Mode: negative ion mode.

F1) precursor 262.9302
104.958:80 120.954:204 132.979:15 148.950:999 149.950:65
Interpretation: Reads as inorganic or metal-containing ion. Eluted at 61 s. Energy setting: 30.

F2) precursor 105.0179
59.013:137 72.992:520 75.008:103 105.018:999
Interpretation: Best ion formula, uncertain: C3H5O4-. Eluted at 34 s. Energy setting: 30.
Annotated peaks: 59.013 C2H3O2- | 72.992 C2HO3- | 75.008 C2H3O3- | 105.018 C3H5O4- (precursor)

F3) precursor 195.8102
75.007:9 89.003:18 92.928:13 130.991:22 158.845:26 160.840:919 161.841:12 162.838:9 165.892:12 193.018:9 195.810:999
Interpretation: Reads as inorganic or metal-containing ion. Eluted at 35 s. Energy setting: 30.

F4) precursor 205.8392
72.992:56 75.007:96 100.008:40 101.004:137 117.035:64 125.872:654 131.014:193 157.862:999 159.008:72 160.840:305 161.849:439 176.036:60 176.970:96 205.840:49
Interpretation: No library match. Formula: undetermined. Neutral losses: CO2 to 161.849. Eluted at 15 s. Energy setting: 30.

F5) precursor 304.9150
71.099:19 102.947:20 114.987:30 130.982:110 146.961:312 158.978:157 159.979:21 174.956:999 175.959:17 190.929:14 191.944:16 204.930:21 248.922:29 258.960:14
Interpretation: Reads as inorganic or metal-containing ion. This scan alone may not settle the call. Eluted at 59 s. Energy setting: 30.

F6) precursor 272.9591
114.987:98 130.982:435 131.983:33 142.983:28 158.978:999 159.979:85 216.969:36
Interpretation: Reads as inorganic or metal-containing ion. Eluted at 59 s. Energy setting: 30.

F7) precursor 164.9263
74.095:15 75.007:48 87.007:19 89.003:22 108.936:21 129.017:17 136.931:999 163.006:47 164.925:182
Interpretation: Reads as inorganic or metal-containing ion. Eluted at 59 s. Energy setting: 30.

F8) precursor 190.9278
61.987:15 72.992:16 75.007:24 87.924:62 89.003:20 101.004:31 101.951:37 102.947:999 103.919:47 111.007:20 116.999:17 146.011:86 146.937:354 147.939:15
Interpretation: Reads as inorganic or metal-containing ion. Eluted at 46 s. Energy setting: 30.

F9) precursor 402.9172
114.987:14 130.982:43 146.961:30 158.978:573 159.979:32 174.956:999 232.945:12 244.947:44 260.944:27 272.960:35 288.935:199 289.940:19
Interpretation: Reads as inorganic or metal-containing ion. Eluted at 60 s. Energy setting: 30.

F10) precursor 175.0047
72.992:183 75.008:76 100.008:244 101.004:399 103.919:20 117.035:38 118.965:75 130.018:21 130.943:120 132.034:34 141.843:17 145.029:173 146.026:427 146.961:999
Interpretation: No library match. Formula: undetermined. Neutral losses: C2H2O3 to 101.004. Eluted at 48 s. Energy setting: 30.

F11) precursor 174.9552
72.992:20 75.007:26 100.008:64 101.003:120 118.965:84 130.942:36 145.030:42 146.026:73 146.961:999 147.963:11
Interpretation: Probably not a sample metabolite as such: calcium adduct ion, CaC3H3O6-. Eluted at 57 s. Energy setting: 30.

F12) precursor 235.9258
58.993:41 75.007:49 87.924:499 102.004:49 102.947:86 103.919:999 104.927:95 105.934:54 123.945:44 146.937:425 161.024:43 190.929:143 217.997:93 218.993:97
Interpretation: Reads as inorganic or metal-containing ion. Eluted at 43 s. Energy setting: 30.

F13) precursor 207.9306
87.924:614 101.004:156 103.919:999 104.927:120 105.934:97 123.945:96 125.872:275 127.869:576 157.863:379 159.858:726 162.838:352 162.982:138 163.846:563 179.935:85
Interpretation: Reads as inorganic or metal-containing ion. Eluted at 46 s. Energy setting: 30.

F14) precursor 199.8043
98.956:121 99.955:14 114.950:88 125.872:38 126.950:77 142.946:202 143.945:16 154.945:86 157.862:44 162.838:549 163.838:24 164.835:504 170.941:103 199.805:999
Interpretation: Reads as inorganic or metal-containing ion. Eluted at 24 s. Energy setting: 30.

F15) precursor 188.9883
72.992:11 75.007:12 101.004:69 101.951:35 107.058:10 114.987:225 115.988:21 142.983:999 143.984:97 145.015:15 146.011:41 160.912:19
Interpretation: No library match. Formula: undetermined. Neutral losses: CH2O2 to 142.983, C2H2O3 to 114.987. Eluted at 59 s. Energy setting: 30.

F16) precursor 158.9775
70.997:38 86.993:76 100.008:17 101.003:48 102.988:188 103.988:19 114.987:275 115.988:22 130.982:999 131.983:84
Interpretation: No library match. Formula: undetermined. Neutral losses: CO to 130.982, CO2 to 114.987. Eluted at 58 s. Energy setting: 30.

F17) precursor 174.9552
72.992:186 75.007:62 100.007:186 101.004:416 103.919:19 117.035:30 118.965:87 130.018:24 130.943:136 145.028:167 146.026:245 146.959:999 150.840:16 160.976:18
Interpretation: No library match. Formula: undetermined. Neutral losses: CO to 146.959. Eluted at 25 s. Energy setting: 30.

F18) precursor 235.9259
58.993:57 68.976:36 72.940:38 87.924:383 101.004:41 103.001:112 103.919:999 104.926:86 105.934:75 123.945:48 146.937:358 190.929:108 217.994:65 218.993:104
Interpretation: Reads as inorganic or metal-containing ion. Eluted at 22 s. Energy setting: 30.

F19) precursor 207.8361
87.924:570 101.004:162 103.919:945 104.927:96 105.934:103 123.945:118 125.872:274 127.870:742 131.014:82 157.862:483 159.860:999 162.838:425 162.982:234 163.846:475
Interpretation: Reads as inorganic or metal-containing ion. Eluted at 38 s. Energy setting: 30.

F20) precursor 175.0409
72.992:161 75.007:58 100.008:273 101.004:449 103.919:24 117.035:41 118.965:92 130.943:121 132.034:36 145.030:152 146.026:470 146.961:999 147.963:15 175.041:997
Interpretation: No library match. Formula: undetermined. Neutral losses: CH2O to 145.030, C2H5NO2 to 100.008. Eluted at 26 s. Energy setting: 30.

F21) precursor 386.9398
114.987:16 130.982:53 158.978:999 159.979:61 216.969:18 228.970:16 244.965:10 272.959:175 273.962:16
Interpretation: Reads as inorganic or metal-containing ion. Eluted at 60 s. Energy setting: 30.

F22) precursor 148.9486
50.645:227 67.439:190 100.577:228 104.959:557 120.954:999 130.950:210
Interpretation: Best ion formula, uncertain: C2HN2O2S2-. This scan alone may not settle the call. Eluted at 59 s. Energy setting: 30.

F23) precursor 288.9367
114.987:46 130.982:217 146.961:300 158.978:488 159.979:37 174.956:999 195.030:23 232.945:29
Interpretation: Reads as inorganic or metal-containing ion. Eluted at 59 s. Energy setting: 30.

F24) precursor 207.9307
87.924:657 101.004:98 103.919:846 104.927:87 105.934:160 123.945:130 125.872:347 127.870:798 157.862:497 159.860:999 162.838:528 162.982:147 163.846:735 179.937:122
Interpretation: Reads as inorganic or metal-containing ion. Eluted at 25 s. Energy setting: 30.

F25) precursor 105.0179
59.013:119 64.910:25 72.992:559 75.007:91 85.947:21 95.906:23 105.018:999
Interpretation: Best ion formula, uncertain: C3H5O4-. Eluted at 55 s. Energy setting: 30.
Annotated peaks: 59.013 C2H3O2- | 72.992 C2HO3- | 75.007 C2H3O3- | 105.018 C3H5O4- (precursor)

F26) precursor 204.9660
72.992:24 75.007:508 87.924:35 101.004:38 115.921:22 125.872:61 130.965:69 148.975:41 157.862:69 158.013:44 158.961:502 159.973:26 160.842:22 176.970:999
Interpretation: Reads as inorganic or metal-containing ion. Eluted at 59 s. Energy setting: 30.

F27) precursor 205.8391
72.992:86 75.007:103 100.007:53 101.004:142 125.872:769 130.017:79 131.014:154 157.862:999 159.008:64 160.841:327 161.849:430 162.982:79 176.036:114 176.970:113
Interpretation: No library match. Formula: undetermined. Neutral losses: HPO3 to 125.872. Eluted at 37 s. Energy setting: 30.

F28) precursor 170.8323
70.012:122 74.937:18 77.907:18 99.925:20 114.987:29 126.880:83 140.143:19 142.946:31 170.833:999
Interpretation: Reads as inorganic or metal-containing ion. This scan alone may not settle the call. Eluted at 60 s. Energy setting: 30.

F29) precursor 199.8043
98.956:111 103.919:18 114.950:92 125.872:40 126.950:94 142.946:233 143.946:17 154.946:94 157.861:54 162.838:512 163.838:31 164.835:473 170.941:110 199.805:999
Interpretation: Reads as inorganic or metal-containing ion. Eluted at 46 s. Energy setting: 30.

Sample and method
Species: Homo sapiens
Mass spectrometer: Agilent 6545 QTOF
Genotype: KDM2B knockdown (shKDM2B)
Extract: 80% methanol
Strain: MDA-MB-231
Material: breast cancer cells
Sample: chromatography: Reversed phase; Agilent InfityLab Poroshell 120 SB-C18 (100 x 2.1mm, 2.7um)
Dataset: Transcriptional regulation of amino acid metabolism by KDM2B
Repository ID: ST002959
